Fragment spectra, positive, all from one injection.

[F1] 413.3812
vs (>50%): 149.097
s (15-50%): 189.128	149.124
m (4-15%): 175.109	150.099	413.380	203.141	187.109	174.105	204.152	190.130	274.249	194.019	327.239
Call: Not annotated. RT = 704 s

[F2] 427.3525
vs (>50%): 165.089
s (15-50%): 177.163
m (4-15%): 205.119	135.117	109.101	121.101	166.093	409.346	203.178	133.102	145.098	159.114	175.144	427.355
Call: Tentative composition C29H47O2+. Class: Prenol lipids. Estimated probability 0.75. RT = 627 s.
Chance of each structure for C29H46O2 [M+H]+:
CC(C)=CCCC(C)=CCCC(C)CCCC1(C)CCc2c(C)c(O)c(C)c(C)c2O1, p=45%
CC(C)=CCCC(C)=CCCC(C)=CCCC(C)CCc1c(C)c(O)c(C)c(C)c1O, p=4%
none of these, p=51%
Fragment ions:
m/z 427.355 C29H47O2+ precursor
m/z 409.346 C29H45O+ (H2O lost)
m/z 203.178 C15H23+
m/z 177.163 C13H21+
m/z 165.089 C10H13O2+
m/z 121.101 C9H13+
m/z 109.101 C8H13+

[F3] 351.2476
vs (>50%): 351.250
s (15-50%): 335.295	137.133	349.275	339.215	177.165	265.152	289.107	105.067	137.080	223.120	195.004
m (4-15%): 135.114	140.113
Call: Tentative composition C19H36NaO4+. This ion alone may not settle the call. Much of the strong signal is not assigned to this ion. RT = 619 s

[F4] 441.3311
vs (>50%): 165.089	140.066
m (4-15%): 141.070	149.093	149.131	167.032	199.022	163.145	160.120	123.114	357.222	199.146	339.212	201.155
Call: The ion is C29H45O3+. This scan alone may not settle the call. Much of the strong signal is not assigned to this ion. RT = 623 s

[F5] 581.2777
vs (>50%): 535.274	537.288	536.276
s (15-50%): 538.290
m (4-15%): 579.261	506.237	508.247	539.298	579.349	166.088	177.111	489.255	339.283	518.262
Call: Neutral losses: CO2 to 537.288, CH2O2 to 535.274. RT = 666 s

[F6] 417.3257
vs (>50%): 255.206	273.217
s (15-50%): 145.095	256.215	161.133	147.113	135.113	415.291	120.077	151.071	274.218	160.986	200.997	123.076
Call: By mass alone: 145.095 C6H13N2O2+. RT = 757 s

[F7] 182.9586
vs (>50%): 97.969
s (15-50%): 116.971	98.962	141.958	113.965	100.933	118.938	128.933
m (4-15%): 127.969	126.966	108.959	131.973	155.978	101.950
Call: Likely inorganic or metal-containing ion. This scan alone may not settle the call. Estimated probability 0.71. RT = 985 s

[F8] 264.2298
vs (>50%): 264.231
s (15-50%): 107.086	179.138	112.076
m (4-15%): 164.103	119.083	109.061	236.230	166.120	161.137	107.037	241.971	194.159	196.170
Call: Tentative composition C17H30NO+. RT = 640 s

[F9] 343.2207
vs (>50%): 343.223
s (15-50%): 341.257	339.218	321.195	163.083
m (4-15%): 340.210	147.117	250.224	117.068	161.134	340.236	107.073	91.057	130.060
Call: Tentative composition C20H32NaO3+. This ion alone may not settle the call. Much of the strong signal is not assigned to this ion. RT = 631 s

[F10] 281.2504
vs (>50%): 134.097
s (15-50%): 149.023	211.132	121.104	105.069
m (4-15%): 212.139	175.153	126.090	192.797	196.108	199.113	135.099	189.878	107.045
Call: No annotation. RT = 739 s

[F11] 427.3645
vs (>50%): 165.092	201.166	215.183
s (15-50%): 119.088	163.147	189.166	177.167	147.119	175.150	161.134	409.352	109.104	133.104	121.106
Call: Neutral losses: H2O to 409.352. By mass alone: 163.147 C12H19+. RT = 729 s

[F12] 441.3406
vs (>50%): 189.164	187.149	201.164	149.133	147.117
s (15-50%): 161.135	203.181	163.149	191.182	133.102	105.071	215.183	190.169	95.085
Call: By mass alone: 95.085 C7H11+. RT = 691 s

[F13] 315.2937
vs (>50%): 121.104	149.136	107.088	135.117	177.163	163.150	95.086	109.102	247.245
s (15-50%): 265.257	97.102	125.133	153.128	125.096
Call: By mass alone: 109.102 C8H13+. RT = 722 s

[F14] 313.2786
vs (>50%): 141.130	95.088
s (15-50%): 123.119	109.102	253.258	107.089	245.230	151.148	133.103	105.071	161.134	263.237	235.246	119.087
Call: Neutral losses: C2H4O2 to 253.258. RT = 736 s

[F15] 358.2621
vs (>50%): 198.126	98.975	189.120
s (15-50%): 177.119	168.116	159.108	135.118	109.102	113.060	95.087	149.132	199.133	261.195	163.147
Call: By mass alone: 163.147 C12H19+, 149.132 C11H17+, 113.060 C6H9O2+. RT = 653 s

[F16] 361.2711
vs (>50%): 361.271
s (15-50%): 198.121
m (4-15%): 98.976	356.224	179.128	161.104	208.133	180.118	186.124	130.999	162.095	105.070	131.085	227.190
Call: Tentative composition C23H37O3+. RT = 652 s

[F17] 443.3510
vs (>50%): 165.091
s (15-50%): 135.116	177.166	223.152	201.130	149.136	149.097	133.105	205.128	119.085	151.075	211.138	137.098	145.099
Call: Tentative composition C29H47O3+. Much of the strong signal is not assigned to this ion. RT = 661 s

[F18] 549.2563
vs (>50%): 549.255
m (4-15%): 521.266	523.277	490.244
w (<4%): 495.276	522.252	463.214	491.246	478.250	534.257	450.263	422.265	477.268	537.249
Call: Unassigned. RT = 705 s

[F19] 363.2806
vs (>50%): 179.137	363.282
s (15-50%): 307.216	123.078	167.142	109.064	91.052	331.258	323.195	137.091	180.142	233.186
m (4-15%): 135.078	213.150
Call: Unassigned. RT = 797 s

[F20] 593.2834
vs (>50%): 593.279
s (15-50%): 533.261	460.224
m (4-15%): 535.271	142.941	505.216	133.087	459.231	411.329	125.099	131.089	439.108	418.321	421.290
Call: Neutral losses: C2H4O2 to 533.261. RT = 741 s

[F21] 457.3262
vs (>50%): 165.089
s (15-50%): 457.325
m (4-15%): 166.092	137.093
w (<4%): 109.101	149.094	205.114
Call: Tentative composition C29H45O4+. This scan alone may not settle the call. Estimated probability 0.77. RT = 626 s.
Fragment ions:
m/z 457.325 C29H45O4+ precursor
m/z 165.089 C10H13O2+

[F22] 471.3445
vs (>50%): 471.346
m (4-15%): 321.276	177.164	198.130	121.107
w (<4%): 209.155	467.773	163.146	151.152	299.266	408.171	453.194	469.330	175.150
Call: The ion is C30H47O4+. RT = 654 s

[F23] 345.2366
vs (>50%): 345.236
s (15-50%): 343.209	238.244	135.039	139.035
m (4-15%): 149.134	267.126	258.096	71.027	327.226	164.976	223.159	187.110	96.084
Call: The ion is C20H34NaO3+. This ion alone may not settle the call. RT = 611 s

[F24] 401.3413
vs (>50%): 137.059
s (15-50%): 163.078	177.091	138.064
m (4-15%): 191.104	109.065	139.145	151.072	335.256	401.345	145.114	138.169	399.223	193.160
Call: Tentative composition C27H45O2+. This scan alone may not settle the call. Estimated probability 0.74. RT = 744 s.
Chance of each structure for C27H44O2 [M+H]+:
CC(=CCCC1(C)CCc2cc(O)cc(C)c2O1)CCCC(C)CCCC(C)C, p=22%
none of these, p=78%
Fragment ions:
m/z 191.104 C12H15O2+
m/z 177.091 C11H13O2+
m/z 137.059 C8H9O2+

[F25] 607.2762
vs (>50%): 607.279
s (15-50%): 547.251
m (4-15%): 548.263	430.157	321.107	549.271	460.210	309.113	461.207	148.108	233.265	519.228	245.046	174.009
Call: Tentative composition C37H39N2O6+. Estimated probability 0.55. RT = 794 s.
Fragment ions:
m/z 607.279 C37H39N2O6+ precursor
m/z 549.271 C35H37N2O4+ (C2H2O2 lost)
m/z 548.263 C35H36N2O4+•
m/z 519.228 C33H31N2O4+ (C4H8O2 lost)
m/z 460.210 C28H30NO5+ (C9H9NO lost)
m/z 321.107 C15H17N2O6+
m/z 309.113 C22H15NO+•

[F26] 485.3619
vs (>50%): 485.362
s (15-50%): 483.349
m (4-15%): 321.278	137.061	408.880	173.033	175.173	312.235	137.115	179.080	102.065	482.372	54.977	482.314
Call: By mass alone: 102.065 C3H8N3O+. RT = 677 s

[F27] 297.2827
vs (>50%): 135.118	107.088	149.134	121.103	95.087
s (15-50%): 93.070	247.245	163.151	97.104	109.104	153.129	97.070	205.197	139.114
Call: By mass alone: 93.070 C7H9+. RT = 719 s

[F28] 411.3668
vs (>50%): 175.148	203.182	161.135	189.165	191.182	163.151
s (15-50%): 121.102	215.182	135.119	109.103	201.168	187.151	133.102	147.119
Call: No annotation. RT = 717 s

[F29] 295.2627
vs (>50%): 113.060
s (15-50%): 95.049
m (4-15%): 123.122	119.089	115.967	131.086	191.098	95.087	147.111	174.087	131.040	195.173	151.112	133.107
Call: Tentative composition C19H35O2+. Estimated probability 0.54. RT = 657 s.
Fragment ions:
m/z 195.173 C13H23O+ (C6H12O lost)
m/z 131.086 C10H11+ (C9H24O2 lost)
m/z 113.060 C6H9O2+ (C13H26 lost)
m/z 95.049 C6H7O+

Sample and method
Organism: Homo sapiens
Acquired on: maXis
Study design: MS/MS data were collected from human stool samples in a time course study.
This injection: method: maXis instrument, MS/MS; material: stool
Study: Human Stool Study from Human Stool
